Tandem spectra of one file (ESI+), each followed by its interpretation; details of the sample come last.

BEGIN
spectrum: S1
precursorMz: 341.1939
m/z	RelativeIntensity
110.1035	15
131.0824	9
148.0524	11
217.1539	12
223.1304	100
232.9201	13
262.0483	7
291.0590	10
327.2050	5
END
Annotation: Ranked ion formulas (unconfirmed): C16H30NaO6+ (score 0.09, explains 56%). RT 379 s.

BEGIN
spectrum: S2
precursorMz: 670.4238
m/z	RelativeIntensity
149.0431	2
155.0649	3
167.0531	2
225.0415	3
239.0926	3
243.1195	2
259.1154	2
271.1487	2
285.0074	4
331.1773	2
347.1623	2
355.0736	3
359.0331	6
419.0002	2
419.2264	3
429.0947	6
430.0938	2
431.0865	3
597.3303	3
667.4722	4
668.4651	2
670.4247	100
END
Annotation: Ion formula probably C28H64NO16+. Another ion of the same compound would help confirm this. RT 723 s.

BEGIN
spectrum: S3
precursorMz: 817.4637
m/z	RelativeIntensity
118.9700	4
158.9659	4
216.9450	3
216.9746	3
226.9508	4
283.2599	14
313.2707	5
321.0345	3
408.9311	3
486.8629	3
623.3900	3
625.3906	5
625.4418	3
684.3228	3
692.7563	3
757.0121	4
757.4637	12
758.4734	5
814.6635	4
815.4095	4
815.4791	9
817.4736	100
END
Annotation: Ion formula probably C40H74KO14+. Another ion of the same compound would help confirm this. RT 866 s.

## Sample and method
Source: Citrus sinensis
MS platform: maXis 4G
Extract: ethanol (100%)
Material: leaf
Project: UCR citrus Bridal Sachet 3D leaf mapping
